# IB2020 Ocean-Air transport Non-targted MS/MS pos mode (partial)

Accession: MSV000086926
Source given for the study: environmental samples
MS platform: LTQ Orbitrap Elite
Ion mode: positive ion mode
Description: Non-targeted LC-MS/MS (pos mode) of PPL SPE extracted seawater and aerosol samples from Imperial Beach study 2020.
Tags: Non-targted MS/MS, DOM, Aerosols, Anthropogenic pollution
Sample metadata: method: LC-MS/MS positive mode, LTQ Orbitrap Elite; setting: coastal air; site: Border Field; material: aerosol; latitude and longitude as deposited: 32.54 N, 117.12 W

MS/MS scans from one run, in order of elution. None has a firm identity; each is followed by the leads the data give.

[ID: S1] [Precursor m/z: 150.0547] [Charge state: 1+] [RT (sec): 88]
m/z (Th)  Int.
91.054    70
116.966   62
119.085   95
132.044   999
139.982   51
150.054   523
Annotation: Formula candidates: C8H8NO2+, score 0.95. Mass differences fit H2O to 132.044. Low-mass fragments fit 91.054 C7H7+.

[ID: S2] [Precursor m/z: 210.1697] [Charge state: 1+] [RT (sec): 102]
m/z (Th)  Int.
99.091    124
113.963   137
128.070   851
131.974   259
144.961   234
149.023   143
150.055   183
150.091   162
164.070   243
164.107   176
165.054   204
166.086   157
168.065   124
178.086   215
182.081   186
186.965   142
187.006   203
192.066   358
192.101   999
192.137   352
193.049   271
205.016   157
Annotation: Low-mass fragments fit 99.091 C5H11N2+.

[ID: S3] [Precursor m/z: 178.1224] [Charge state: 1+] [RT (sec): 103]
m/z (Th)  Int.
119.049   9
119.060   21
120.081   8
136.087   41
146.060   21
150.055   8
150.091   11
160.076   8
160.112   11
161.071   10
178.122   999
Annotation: Fragment formulas: 160.112 C11H14N+, 150.091 C9H12NO+. Best ion formula, uncertain: C11H16NO+.

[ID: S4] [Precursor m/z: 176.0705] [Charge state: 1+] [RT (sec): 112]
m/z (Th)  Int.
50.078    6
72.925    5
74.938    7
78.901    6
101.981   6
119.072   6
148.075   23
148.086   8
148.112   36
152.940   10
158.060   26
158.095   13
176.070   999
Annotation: Ion C10H10NO2+, likely [M+H]+ of C10H9NO2; structure open.

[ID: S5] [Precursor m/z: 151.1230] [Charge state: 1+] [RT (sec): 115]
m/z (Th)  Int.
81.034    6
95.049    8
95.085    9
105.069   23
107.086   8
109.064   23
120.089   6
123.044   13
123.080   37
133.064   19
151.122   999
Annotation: Low-mass fragments fit 107.086 C8H11+, 105.069 C8H9+, 95.085 C7H11+.

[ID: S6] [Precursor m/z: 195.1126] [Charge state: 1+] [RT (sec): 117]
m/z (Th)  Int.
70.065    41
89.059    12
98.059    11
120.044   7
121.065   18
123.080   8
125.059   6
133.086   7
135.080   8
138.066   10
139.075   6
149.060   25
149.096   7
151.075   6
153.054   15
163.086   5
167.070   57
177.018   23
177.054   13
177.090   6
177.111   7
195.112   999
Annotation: Best ion formula, uncertain: C10H15N2O2+.
Candidates, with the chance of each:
O=C1C2CCCN2C(=O)C2CCCN12 as [M+H]+ 0.41
C=CCC1NC(=O)C2CCCN2C1=O as [M+H]+ 0.04
Pro-Pro, O=C(O)C1CCCN1C(=O)C1CCCN1 as [M+H-H2O]+ 0.03
none of these 0.52

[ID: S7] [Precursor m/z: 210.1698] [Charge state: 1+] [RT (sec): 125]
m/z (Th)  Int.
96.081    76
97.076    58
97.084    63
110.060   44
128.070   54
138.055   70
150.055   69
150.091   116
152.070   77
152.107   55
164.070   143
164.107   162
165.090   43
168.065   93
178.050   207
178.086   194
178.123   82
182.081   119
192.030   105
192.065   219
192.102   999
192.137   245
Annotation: Best ion formula, uncertain: C9H24NO4+. This ion alone may not settle the call.

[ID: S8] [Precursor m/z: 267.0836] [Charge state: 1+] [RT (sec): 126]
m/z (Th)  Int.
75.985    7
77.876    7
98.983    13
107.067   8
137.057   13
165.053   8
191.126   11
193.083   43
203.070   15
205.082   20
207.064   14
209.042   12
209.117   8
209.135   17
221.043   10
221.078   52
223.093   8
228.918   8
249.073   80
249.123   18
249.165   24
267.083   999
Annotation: Fragments: 249.073 C11H14NaO5+, 221.078 C10H14NaO4+, 193.083 C9H14NaO3+. Ion C11H16NaO6+, likely [M+Na]+ of C11H16O6; structure open.

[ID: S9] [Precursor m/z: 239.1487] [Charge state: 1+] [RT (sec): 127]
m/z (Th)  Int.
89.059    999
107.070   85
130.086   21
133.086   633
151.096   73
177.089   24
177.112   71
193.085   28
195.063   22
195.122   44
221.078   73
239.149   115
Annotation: [M+H]+ of C10H22O6; best candidate, uncertain: pentaethylene glycol, OCCOCCOCCOCCOCCO. Class: Organooxygen compounds.
Candidates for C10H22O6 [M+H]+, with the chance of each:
pentaethylene glycol, OCCOCCOCCOCCOCCO 0.50
none of these 0.50

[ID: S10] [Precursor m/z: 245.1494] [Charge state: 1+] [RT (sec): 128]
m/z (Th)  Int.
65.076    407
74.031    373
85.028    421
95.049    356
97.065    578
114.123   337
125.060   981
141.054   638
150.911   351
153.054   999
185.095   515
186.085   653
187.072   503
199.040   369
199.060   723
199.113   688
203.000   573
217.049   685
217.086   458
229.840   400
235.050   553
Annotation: Best ion formula, uncertain: C11H21N2O4+. A better scan would help confirm this.

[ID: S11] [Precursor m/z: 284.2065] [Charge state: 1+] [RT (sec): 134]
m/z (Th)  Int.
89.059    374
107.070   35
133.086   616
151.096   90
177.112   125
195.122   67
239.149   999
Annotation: Assigned ions: 239.149 C10H23O6+, 195.122 C8H19O5+, 151.096 C6H15O4+, 133.086 C6H13O3+, 89.059 C4H9O2+. [M+NH4]+ of C12H26O6; best candidate, uncertain: 3,6,9,12,15-Pentaoxaheptadecan-1-ol, CCOCCOCCOCCOCCOCCO.
Candidates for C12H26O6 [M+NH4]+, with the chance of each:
3,6,9,12,15-Pentaoxaheptadecan-1-ol, CCOCCOCCOCCOCCOCCO 0.54
none of these 0.46

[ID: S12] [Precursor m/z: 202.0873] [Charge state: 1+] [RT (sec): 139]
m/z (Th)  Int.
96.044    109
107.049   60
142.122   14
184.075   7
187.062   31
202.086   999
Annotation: Low-mass fragments fit 107.049 C7H7O+, 96.044 C5H6NO+.

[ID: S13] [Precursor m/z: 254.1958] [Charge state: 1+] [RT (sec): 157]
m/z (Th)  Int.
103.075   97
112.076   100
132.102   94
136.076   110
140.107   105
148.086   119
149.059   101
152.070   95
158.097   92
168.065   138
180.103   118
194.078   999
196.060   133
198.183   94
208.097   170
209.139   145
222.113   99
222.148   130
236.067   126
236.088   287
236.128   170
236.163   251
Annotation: Best ion formula, uncertain: C11H28NO5+. A better scan would help confirm this.

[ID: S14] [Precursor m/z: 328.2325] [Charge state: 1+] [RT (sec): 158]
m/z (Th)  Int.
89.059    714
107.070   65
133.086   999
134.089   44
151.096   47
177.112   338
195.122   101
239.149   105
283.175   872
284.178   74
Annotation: Ion C14H34NO7+, likely [M+NH4]+ of C14H30O7; structure open. Class: Organooxygen compounds.
Candidates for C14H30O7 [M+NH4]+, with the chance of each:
CCOCCOCCOCCOCCOCCOCCO 0.61
none of these 0.39

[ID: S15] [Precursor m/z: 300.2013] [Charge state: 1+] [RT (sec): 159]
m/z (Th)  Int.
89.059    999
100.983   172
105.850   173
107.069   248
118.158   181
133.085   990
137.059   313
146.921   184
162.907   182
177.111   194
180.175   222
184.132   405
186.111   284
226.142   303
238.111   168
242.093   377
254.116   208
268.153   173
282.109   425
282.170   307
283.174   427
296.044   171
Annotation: Best ion formula, uncertain: C12H30NO7+.

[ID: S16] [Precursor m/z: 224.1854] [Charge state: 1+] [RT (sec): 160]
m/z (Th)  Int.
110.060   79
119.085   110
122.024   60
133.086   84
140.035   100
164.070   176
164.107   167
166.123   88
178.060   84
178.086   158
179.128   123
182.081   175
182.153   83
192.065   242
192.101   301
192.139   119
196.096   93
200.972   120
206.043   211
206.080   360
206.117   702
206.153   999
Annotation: Best ion formula, uncertain: C10H26NO4+. The call may need more than this one scan.

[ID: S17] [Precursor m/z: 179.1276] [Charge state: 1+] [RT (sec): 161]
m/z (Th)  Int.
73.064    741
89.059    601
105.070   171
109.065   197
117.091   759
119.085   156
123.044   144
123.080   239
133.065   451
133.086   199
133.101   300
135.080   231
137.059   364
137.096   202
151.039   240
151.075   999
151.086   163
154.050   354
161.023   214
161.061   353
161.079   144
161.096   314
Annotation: Fragment formulas: 117.091 C6H13O2+, 89.059 C4H9O2+, 73.064 C4H9O+. Composition C8H19O4+; not identified further.

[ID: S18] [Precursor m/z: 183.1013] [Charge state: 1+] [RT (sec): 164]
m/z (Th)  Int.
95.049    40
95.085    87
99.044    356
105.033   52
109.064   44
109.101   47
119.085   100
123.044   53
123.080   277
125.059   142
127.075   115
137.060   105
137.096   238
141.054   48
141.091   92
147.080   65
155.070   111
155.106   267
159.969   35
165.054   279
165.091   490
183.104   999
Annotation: Mass differences fit H2O to 165.091, CO to 155.106, CH2O2 to 137.096, C2H4O2 to 123.080. Low-mass fragments fit 165.091 C10H13O2+, 123.080 C8H11O+, 99.044 C5H7O2+.

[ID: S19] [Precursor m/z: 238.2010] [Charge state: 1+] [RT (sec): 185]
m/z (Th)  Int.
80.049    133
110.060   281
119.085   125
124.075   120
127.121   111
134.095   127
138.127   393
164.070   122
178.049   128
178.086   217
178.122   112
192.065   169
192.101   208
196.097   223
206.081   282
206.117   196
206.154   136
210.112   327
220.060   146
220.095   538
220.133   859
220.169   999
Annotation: No confident match or formula.

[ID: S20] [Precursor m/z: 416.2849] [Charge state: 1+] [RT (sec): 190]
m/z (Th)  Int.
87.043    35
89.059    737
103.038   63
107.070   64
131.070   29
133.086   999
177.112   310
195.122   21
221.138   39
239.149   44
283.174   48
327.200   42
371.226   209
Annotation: Ion C18H42NO9+, likely [M+NH4]+ of C18H38O9; structure open. Class: Organooxygen compounds.
Candidates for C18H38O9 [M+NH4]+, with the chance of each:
3,6,9,12,15,18,21,24-octaoxahexacosan-1-ol, CCOCCOCCOCCOCCOCCOCCOCCOCCO 0.41
none of these 0.59

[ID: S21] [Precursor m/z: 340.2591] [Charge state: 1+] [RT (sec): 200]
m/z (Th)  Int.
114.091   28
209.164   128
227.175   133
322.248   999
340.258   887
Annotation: Likely O=C1CCCCCNC(=O)CCCCCNC(=O)CCCCCN1 (C18H33N3O3, [M+H]+). Class: Lactams.
Candidates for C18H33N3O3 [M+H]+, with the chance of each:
O=C1CCCCCNC(=O)CCCCCNC(=O)CCCCCN1 0.75
none of these 0.25

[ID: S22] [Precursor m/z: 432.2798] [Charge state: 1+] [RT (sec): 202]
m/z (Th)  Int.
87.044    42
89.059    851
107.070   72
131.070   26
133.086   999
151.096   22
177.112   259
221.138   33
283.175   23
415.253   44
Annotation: Likely Nonaethylene glycol, OCCOCCOCCOCCOCCOCCOCCOCCOCCO (C18H38O10, [M+NH4]+). Class: Organooxygen compounds.
Candidates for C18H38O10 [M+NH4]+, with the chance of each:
Nonaethylene glycol, OCCOCCOCCOCCOCCOCCOCCOCCOCCO 0.88
none of these 0.12
